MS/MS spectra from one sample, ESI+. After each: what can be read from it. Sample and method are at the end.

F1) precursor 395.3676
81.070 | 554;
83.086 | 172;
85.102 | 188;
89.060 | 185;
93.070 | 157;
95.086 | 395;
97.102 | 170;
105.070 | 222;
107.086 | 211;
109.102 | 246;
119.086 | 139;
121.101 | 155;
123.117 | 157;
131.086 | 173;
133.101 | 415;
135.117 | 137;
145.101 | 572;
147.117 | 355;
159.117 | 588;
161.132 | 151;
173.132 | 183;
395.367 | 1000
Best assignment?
Tentative composition C29H47+. Class: Steroids and steroid derivatives. Estimated probability 0.88. Eluted at 5.8 min.
Ranked candidates: Ikshusterol, CCC(CCC(C)C1CCC2C3C(O)C=C4CC(O)CCC4(C)C3CCC12C)C(C)C as [M+H-2H2O]+ 0.19 | Stigmast-4-ene-3,6-diol, CCC(CCC(C)C1CCC2C3CC(O)C4=CC(O)CCC4(C)C3CCC12C)C(C)C as [M+H-2H2O]+ 0.04 | CCC(CCC(C)C1CCC2C3C=CC4=CC=CCC4(C)C3CCC12C)C(C)C as [M+H]+ 0.04 | not listed 0.73
Fragment ions: 81.070 C6H9+ | 83.086 C6H11+ | 85.102 C6H13+ | 93.070 C7H9+ | 95.086 C7H11+ | 97.102 C7H13+ | 105.070 C8H9+ | 107.086 C8H11+ | 109.102 C8H13+ | 119.086 C9H11+ | 121.101 C9H13+ | 123.117 C9H15+ | 131.086 C10H11+ | 135.117 C10H15+ | 145.101 C11H13+ | 147.117 C11H15+ | 159.117 C12H15+ | 161.132 C12H17+ | 173.132 C13H17+ | 395.367 C29H47+ (precursor)

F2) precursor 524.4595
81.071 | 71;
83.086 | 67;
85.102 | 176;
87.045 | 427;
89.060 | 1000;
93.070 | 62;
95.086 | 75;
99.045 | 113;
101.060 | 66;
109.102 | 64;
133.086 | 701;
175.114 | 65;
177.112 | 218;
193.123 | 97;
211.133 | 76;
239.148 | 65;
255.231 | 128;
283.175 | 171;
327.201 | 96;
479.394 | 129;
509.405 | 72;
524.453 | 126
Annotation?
Low-mass fragments fit 109.102 C8H13+, 101.060 C5H9O2+, 99.045 C5H7O2+, 95.086 C7H11+, 93.070 C7H9+, 89.060 C4H9O2+, 87.045 C4H7O2+, 85.102 C6H13+, 83.086 C6H11+, 81.071 C6H9+. Possible markers: 89.060 (polyethylene glycol unit). No confident formula. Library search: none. Eluted at 5.8 min.

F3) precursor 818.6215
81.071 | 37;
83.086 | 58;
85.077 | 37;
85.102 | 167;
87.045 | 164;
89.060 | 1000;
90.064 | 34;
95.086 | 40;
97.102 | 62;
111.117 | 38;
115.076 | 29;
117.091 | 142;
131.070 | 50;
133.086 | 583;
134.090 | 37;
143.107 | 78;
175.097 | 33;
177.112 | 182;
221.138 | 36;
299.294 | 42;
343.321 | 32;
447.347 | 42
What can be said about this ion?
Likely formula C41H84O14 ([M+NH4]+, ion C41H88NO14+). Estimated probability 0.82. Eluted at 5.9 min.
Ranked candidates for C41H84O14 [M+NH4]+: CCCCCCCCCCCCCCCOCCOCCOCCOCCOCCOCCOCCOCCOCCOCCOCCOCCOCCO 0.50 | not listed 0.50
Fragment ions: 83.086 C6H11+ | 85.102 C6H13+ | 87.045 C4H7O2+ | 89.060 C4H9O2+ | 95.086 C7H11+ | 97.102 C7H13+ | 117.091 C6H13O2+ | 131.070 C6H11O3+ | 143.107 C8H15O2+ | 177.112 C8H17O4+ | 299.294 C19H39O2+ | 447.347 C28H47O4+

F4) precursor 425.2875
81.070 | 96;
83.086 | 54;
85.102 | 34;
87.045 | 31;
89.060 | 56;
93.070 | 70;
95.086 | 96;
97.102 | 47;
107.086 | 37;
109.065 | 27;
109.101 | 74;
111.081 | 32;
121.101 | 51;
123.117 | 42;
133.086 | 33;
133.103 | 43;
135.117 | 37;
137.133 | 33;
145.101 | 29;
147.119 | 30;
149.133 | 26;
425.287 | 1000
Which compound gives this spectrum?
[M+Na]+ of C22H42O6; best candidate, uncertain: Triethylene glycol bis(2-ethylhexanoate), CCCCC(CC)C(=O)OCCOCCOCCOC(=O)C(CC)CCCC. This ion alone may not settle the call. Estimated probability 0.67. Eluted at 5.7 min.
Fragment ions: 81.070 C6H9+ | 83.086 C6H11+ | 85.102 C6H13+ | 87.045 C4H7O2+ | 93.070 C7H9+ | 95.086 C7H11+ | 97.102 C7H13+ | 107.086 C8H11+ | 109.065 C7H9O+ | 109.101 C8H13+ | 111.081 C7H11O+ | 121.101 C9H13+ | 123.117 C9H15+ | 135.117 C10H15+ | 137.133 C10H17+ | 145.101 C11H13+ | 149.133 C11H17+ | 425.287 C22H42NaO6+ (precursor)

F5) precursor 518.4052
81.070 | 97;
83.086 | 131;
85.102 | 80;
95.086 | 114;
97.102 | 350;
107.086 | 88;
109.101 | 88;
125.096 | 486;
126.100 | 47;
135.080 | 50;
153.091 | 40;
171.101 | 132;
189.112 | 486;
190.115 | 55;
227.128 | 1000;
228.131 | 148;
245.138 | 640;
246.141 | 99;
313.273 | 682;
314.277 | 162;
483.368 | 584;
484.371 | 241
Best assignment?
Tentative composition C28H56NO7+. Eluted at 5.8 min.
Fragment ions: 81.070 C6H9+ | 83.086 C6H11+ | 85.102 C6H13+ | 95.086 C7H11+ | 97.102 C7H13+ | 107.086 C8H11+ | 109.101 C8H13+ | 171.101 C9H15O3+ | 189.112 C9H17O4+ | 227.128 C12H19O4+ | 245.138 C12H21O5+ | 313.273 C19H37O3+ | 483.368 C28H51O6+ (loss of H2O + NH3)

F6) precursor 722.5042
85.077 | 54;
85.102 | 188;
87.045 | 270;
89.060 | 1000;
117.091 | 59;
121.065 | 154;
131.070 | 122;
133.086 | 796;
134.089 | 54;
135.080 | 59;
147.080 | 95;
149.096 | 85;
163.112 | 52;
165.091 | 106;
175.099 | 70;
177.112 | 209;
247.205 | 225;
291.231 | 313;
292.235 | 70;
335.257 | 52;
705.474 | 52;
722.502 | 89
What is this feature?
[M+NH4]+ of C37H68O12; a weak lead is CCCCCCCCCc1ccc(OCCOCCOCCOCCOCCOCCOCCOCCOCCOCCOCCO)cc1 or something close to it. Estimated probability 0.52. Eluted at 5.9 min.
Ranked candidates for C37H68O12 [M+NH4]+: CCCCCCCCCc1ccc(OCCOCCOCCOCCOCCOCCOCCOCCOCCOCCOCCO)cc1 0.34 | CCCCCCC(C)(C)c1ccc(OCCOCCOCCOCCOCCOCCOCCOCCOCCOCCOCCO)cc1 0.09 | CCC(C)CCC(CC)c1ccc(OCCOCCOCCOCCOCCOCCOCCOCCOCCOCCOCCO)cc1 0.04 | not listed 0.53
Fragment ions: 85.102 C6H13+ | 87.045 C4H7O2+ | 89.060 C4H9O2+ | 117.091 C6H13O2+ | 121.065 C8H9O+ | 131.070 C6H11O3+ | 147.080 C10H11O+ | 149.096 C10H13O+ | 163.112 C11H15O+ | 165.091 C10H13O2+ | 177.112 C8H17O4+ | 247.205 C17H27O+ | 291.231 C19H31O2+ | 335.257 C21H35O3+ | 722.502 C37H72NO12+ (precursor)

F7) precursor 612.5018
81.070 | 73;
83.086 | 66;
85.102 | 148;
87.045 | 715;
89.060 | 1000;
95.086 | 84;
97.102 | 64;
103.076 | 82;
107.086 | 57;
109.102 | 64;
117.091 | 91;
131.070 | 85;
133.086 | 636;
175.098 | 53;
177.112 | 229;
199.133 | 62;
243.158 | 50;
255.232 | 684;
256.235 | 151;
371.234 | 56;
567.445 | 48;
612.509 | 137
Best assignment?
Likely formula C32H66O9 ([M+NH4]+, ion C32H70NO9+). This scan alone may not settle the call. Estimated probability 0.80. Eluted at 5.8 min.
Ranked candidates for C32H66O9 [M+NH4]+: CCCCCCCCCCCCCCCCOCCOCCOCCOCCOCCOCCOCCOCCO 0.38 | not listed 0.62
Fragment ions: 81.070 C6H9+ | 83.086 C6H11+ | 85.102 C6H13+ | 87.045 C4H7O2+ | 95.086 C7H11+ | 97.102 C7H13+ | 103.076 C5H11O2+ | 107.086 C8H11+ | 109.102 C8H13+ | 117.091 C6H13O2+ | 131.070 C6H11O3+ | 199.133 C11H19O3+ | 255.232 C16H31O2+ | 567.445 C30H63O9+ (loss of C2H7N) | 612.509 C32H70NO9+ (precursor)

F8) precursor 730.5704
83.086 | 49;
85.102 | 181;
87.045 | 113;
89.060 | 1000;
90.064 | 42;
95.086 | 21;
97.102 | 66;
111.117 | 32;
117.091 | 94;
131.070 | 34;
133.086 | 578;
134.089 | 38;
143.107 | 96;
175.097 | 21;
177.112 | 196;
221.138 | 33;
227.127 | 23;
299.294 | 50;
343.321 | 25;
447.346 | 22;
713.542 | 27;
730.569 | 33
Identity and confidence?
[M+NH4]+ of C37H76O12; a weak lead is CCCCCCCCCCCCCCCOCCOCCOCCOCCOCCOCCOCCOCCOCCOCCOCCO or something close to it. Estimated probability 0.52. Eluted at 5.8 min.
Ranked candidates for C37H76O12 [M+NH4]+: CCCCCCCCCCCCCCCOCCOCCOCCOCCOCCOCCOCCOCCOCCOCCOCCO 0.41 | not listed 0.59
Fragment ions: 83.086 C6H11+ | 85.102 C6H13+ | 87.045 C4H7O2+ | 89.060 C4H9O2+ | 97.102 C7H13+ | 117.091 C6H13O2+ | 143.107 C8H15O2+ | 177.112 C8H17O4+ | 299.294 C19H39O2+ | 730.569 C37H80NO12+ (precursor)

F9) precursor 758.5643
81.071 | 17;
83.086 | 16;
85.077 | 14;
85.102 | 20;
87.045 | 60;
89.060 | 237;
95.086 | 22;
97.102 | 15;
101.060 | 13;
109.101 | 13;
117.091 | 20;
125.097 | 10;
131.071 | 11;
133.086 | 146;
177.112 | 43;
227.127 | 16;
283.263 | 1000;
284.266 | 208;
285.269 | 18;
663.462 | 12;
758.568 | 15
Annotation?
[M+NH4]+ of C38H76O13; a weak lead is CCCCCCCCCCCCCCCC(=O)OCCOCCOCCOCCOCCOCCOCCOCCOCCOCCOCCO or something close to it. Estimated probability 0.63. Eluted at 5.8 min.
Ranked candidates for C38H76O13 [M+NH4]+: CCCCCCCCCCCCCCCC(=O)OCCOCCOCCOCCOCCOCCOCCOCCOCCOCCOCCO 0.63 | not listed 0.37
Fragment ions: 87.045 C4H7O2+ | 89.060 C4H9O2+ | 177.112 C8H17O4+ | 283.263 C18H35O2+ | 758.568 C38H80NO13+ (precursor)

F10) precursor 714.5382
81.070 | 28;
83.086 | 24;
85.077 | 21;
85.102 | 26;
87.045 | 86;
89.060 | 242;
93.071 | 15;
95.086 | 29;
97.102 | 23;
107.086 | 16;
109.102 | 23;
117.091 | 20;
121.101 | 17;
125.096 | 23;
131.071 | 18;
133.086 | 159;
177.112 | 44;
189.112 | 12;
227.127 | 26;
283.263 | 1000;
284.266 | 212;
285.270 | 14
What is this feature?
[M+NH4]+ of C36H72O12; a weak lead is CCCCCCCCCCCCCCCC(=O)OCCOCCOCCOCCOCCOCCOCCOCCOCCOCCO or something close to it. This scan alone may not settle the call. Estimated probability 0.55. Eluted at 5.8 min.
Ranked candidates for C36H72O12 [M+NH4]+: CCCCCCCCCCCCCCCC(=O)OCCOCCOCCOCCOCCOCCOCCOCCOCCOCCO 0.55 | not listed 0.45
Fragment ions: 87.045 C4H7O2+ | 89.060 C4H9O2+ | 177.112 C8H17O4+ | 283.263 C18H35O2+

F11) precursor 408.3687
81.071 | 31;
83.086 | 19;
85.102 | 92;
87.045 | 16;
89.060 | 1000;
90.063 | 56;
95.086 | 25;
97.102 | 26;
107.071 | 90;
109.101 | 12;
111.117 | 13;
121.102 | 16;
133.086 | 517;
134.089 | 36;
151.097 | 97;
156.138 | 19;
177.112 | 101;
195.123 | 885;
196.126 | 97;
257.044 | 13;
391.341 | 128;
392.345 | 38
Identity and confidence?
[M+NH4]+ of C22H46O5; a weak lead is 2-[2-[2-(2-tetradecoxyethoxy)ethoxy]ethoxy]ethanol, CCCCCCCCCCCCCCOCCOCCOCCOCCO or something close to it. Estimated probability 0.69. Eluted at 5.8 min.
Ranked candidates for C22H46O5 [M+NH4]+: 2-[2-[2-(2-tetradecoxyethoxy)ethoxy]ethoxy]ethanol, CCCCCCCCCCCCCCOCCOCCOCCOCCO 0.69 | not listed 0.31
Fragment ions: 85.102 C6H13+ | 107.071 C4H11O3+ | 151.097 C6H15O4+ | 195.123 C8H19O5+ | 391.341 C22H47O5+ (loss of NH3)

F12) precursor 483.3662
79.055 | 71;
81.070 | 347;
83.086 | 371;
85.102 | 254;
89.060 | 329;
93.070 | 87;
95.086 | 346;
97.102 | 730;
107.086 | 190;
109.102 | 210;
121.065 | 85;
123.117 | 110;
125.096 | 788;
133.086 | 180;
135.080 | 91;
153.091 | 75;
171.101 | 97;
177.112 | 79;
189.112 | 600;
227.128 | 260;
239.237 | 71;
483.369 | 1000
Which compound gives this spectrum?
Tentative composition C28H51O6+. May be an in-source fragment. Estimated probability 0.75. Eluted at 5.9 min.
Fragment ions: 79.055 C6H7+ | 81.070 C6H9+ | 83.086 C6H11+ | 85.102 C6H13+ | 93.070 C7H9+ | 95.086 C7H11+ | 97.102 C7H13+ | 107.086 C8H11+ | 109.102 C8H13+ | 121.065 C8H9O+ | 123.117 C9H15+ | 153.091 C9H13O2+ | 171.101 C9H15O3+ | 189.112 C9H17O4+ | 227.128 C12H19O4+ | 239.237 C16H31O+ | 483.369 C28H51O6+ (precursor)

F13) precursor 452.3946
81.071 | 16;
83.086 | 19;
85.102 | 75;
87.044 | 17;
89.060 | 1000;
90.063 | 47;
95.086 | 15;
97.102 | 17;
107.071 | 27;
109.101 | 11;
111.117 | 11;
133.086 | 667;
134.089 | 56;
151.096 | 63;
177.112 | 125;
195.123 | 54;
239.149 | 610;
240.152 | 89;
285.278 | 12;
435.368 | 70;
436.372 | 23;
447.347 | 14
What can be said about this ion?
Likely CCCCCCCCCCCCCCOCCOCCOCCOCCOCCO or a close isomer (C24H50O6, [M+NH4]+). Class: Organooxygen compounds. Estimated probability 0.74. Eluted at 5.8 min.
Ranked candidates for C24H50O6 [M+NH4]+: CCCCCCCCCCCCCCOCCOCCOCCOCCOCCO 0.74 | not listed 0.26
Fragment ions: 85.102 C6H13+ | 151.096 C6H15O4+ | 195.123 C8H19O5+ | 239.149 C10H23O6+ | 435.368 C24H51O6+ (loss of NH3)

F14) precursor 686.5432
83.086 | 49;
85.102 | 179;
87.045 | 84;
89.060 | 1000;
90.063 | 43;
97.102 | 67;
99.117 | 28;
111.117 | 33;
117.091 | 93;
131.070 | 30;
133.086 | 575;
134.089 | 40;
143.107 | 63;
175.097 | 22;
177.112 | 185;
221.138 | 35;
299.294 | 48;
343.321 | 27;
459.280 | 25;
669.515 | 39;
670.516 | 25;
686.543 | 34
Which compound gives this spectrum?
[M+NH4]+ of C35H72O11; a weak lead is CCCCCCCCCCCCCCCOCCOCCOCCOCCOCCOCCOCCOCCOCCOCCO or something close to it. Class: Organooxygen compounds. Estimated probability 0.62. Eluted at 5.9 min.
Ranked candidates for C35H72O11 [M+NH4]+: CCCCCCCCCCCCCCCOCCOCCOCCOCCOCCOCCOCCOCCOCCOCCO 0.62 | not listed 0.38
Fragment ions: 83.086 C6H11+ | 85.102 C6H13+ | 87.045 C4H7O2+ | 89.060 C4H9O2+ | 97.102 C7H13+ | 117.091 C6H13O2+ | 143.107 C8H15O2+ | 177.112 C8H17O4+ | 299.294 C19H39O2+ | 686.543 C35H76NO11+ (precursor)

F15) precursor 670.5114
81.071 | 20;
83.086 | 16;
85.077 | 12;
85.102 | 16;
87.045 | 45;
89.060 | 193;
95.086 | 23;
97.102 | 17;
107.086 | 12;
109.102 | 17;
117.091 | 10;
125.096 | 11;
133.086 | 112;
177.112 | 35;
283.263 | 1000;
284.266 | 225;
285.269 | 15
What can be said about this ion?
Likely formula C34H68O11 ([M+NH4]+, ion C34H72NO11+). This scan alone may not settle the call. Estimated probability 0.87. Eluted at 5.8 min.
Ranked candidates for C34H68O11 [M+NH4]+: CCCCCCCCCCCCCCCC(=O)OCCOCCOCCOCCOCCOCCOCCOCCOCCO 0.31 | not listed 0.69
Fragment ions: 87.045 C4H7O2+ | 89.060 C4H9O2+ | 283.263 C18H35O2+

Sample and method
Listed for the study as a whole: Homo sapiens, environmental samples
Instrument: Orbitrap (Q-Exactive)
Preparation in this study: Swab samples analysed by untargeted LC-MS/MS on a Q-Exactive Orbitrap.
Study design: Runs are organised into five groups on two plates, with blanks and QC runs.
Material: swab
